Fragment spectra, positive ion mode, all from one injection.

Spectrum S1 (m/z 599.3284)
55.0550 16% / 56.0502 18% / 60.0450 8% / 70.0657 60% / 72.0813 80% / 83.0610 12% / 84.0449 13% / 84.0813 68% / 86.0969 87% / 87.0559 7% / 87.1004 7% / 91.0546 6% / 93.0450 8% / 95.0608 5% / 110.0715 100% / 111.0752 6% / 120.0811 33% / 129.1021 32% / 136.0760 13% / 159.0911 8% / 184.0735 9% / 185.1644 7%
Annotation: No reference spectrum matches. No confident formula. Small ions: 136.0760 C8H10NO+, 120.0811 C8H10N+, 110.0715 C5H8N3+, 95.0608 C5H7N2+, 93.0450 C5H5N2+, 91.0546 C7H7+, 87.0559 C3H7N2O+, 86.0969 C5H12N+, 84.0813 C5H10N+, 84.0449 C4H6NO+, 83.0610 C4H7N2+, 72.0813 C4H10N+, 70.0657 C4H8N+, 60.0450 C2H6NO+, 56.0502 C3H6N+, 55.0550 C4H7+. Commonly read as 120.0811 (phenylalanine immonium), 110.0715 (histidine immonium), 84.0813 (lysine or pipecolate immonium), though other structures fit. Elutes at 146 s.

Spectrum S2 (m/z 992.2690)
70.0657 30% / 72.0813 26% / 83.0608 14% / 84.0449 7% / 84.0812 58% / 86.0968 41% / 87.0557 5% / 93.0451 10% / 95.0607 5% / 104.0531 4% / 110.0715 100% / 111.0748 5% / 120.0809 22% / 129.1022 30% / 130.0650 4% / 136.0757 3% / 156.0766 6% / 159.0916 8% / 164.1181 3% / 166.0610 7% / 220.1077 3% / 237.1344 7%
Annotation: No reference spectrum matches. No confident formula. Small ions: 159.0916 C10H11N2+, 156.0766 C6H10N3O2+, 120.0809 C8H10N+, 110.0715 C5H8N3+, 95.0607 C5H7N2+, 93.0451 C5H5N2+, 87.0557 C3H7N2O+, 86.0968 C5H12N+, 84.0812 C5H10N+, 84.0449 C4H6NO+, 83.0608 C4H7N2+, 72.0813 C4H10N+, 70.0657 C4H8N+. Commonly read as 120.0809 (phenylalanine immonium), 110.0715 (histidine immonium), 86.0968 (leucine or isoleucine immonium), though other structures fit. Elutes at 148 s.

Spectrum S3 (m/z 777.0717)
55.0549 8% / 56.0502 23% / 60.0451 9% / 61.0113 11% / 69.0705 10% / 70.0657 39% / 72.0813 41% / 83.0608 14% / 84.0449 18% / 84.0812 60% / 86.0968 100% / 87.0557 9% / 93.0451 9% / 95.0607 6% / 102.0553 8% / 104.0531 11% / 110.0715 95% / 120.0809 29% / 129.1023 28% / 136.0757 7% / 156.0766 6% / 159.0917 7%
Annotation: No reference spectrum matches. No confident formula. Small ions: 159.0917 C10H11N2+, 156.0766 C6H10N3O2+, 120.0809 C8H10N+, 110.0715 C5H8N3+, 102.0553 C4H8NO2+, 95.0607 C5H7N2+, 93.0451 C5H5N2+, 87.0557 C3H7N2O+, 86.0968 C5H12N+, 84.0812 C5H10N+, 84.0449 C4H6NO+, 83.0608 C4H7N2+, 72.0813 C4H10N+, 70.0657 C4H8N+, 69.0705 C5H9+, 60.0451 C2H6NO+, 56.0502 C3H6N+, 55.0549 C4H7+. Commonly read as 120.0809 (phenylalanine immonium), 110.0715 (histidine immonium), 86.0968 (leucine or isoleucine immonium), though other structures fit. Elutes at 148 s.

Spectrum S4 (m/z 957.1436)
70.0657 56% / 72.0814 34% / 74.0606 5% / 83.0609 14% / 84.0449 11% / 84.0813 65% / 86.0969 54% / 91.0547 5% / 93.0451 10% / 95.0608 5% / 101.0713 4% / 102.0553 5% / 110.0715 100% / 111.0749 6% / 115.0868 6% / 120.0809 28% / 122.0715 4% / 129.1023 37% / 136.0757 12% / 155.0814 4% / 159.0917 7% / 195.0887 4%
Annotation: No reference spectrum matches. No confident formula. Small ions: 159.0917 C10H11N2+, 120.0809 C8H10N+, 115.0868 C5H11N2O+, 110.0715 C5H8N3+, 95.0608 C5H7N2+, 93.0451 C5H5N2+, 86.0969 C5H12N+, 84.0813 C5H10N+, 84.0449 C4H6NO+, 83.0609 C4H7N2+, 74.0606 C3H8NO+, 72.0814 C4H10N+, 70.0657 C4H8N+. Commonly read as 120.0809 (phenylalanine immonium), 110.0715 (histidine immonium), 86.0969 (leucine or isoleucine immonium), though other structures fit. Elutes at 148 s.

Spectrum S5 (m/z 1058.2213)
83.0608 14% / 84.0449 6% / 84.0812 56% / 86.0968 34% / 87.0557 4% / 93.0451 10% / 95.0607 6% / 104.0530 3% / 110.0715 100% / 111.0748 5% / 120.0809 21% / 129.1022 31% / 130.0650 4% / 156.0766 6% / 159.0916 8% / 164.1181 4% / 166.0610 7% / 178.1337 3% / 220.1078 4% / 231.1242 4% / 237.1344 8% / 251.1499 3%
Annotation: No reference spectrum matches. No confident formula. Small ions: 159.0916 C10H11N2+, 156.0766 C6H10N3O2+, 120.0809 C8H10N+, 110.0715 C5H8N3+, 95.0607 C5H7N2+, 93.0451 C5H5N2+, 86.0968 C5H12N+, 84.0812 C5H10N+, 84.0449 C4H6NO+, 83.0608 C4H7N2+. Commonly read as 120.0809 (phenylalanine immonium), 110.0715 (histidine immonium), 86.0968 (leucine or isoleucine immonium), though other structures fit. Elutes at 149 s.

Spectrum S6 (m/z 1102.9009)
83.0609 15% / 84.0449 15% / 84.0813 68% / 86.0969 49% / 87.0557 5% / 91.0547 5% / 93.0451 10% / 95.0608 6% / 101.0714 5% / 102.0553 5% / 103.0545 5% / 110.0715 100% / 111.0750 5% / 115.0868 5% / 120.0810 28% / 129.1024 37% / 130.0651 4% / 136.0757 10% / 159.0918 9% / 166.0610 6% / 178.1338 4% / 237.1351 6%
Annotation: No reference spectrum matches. No confident formula. Small ions: 159.0918 C10H11N2+, 120.0810 C8H10N+, 115.0868 C5H11N2O+, 110.0715 C5H8N3+, 102.0553 C4H8NO2+, 95.0608 C5H7N2+, 93.0451 C5H5N2+, 86.0969 C5H12N+, 84.0813 C5H10N+, 84.0449 C4H6NO+, 83.0609 C4H7N2+. Commonly read as 120.0810 (phenylalanine immonium), 110.0715 (histidine immonium), 86.0969 (leucine or isoleucine immonium), though other structures fit. Elutes at 149 s.

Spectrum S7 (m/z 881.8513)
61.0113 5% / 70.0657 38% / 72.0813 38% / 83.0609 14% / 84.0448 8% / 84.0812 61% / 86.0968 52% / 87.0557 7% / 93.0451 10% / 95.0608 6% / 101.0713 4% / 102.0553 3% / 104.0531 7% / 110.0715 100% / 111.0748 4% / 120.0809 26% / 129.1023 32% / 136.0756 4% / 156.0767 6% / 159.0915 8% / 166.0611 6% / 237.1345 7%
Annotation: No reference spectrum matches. No confident formula. Small ions: 159.0915 C10H11N2+, 156.0767 C6H10N3O2+, 120.0809 C8H10N+, 110.0715 C5H8N3+, 95.0608 C5H7N2+, 93.0451 C5H5N2+, 87.0557 C3H7N2O+, 86.0968 C5H12N+, 84.0812 C5H10N+, 84.0448 C4H6NO+, 83.0609 C4H7N2+, 72.0813 C4H10N+, 70.0657 C4H8N+. Commonly read as 120.0809 (phenylalanine immonium), 110.0715 (histidine immonium), 86.0968 (leucine or isoleucine immonium), though other structures fit. Elutes at 149 s.

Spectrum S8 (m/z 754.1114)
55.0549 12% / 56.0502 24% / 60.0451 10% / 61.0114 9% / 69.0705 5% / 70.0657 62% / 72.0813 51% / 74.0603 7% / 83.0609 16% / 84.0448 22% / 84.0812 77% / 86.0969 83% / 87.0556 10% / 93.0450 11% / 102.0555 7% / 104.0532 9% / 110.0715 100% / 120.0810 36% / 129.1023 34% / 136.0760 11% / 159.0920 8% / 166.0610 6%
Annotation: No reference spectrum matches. No confident formula. Small ions: 159.0920 C10H11N2+, 136.0760 C8H10NO+, 120.0810 C8H10N+, 110.0715 C5H8N3+, 102.0555 C4H8NO2+, 93.0450 C5H5N2+, 87.0556 C3H7N2O+, 86.0969 C5H12N+, 84.0812 C5H10N+, 84.0448 C4H6NO+, 83.0609 C4H7N2+, 74.0603 C3H8NO+, 72.0813 C4H10N+, 70.0657 C4H8N+, 69.0705 C5H9+, 60.0451 C2H6NO+, 56.0502 C3H6N+, 55.0549 C4H7+. Commonly read as 120.0810 (phenylalanine immonium), 110.0715 (histidine immonium), 86.0969 (leucine or isoleucine immonium), though other structures fit. Elutes at 149 s.

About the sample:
Organism or sample type: Golden Syrian hamster
Acquired on: Q Exactive Plus
Preparation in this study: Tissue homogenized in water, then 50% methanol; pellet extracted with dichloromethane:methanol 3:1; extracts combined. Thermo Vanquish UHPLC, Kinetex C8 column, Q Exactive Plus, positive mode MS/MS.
Health: infected with Leishmania donovani
Method: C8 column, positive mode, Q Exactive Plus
Treatment: antibiotics
Material: spleen
Project: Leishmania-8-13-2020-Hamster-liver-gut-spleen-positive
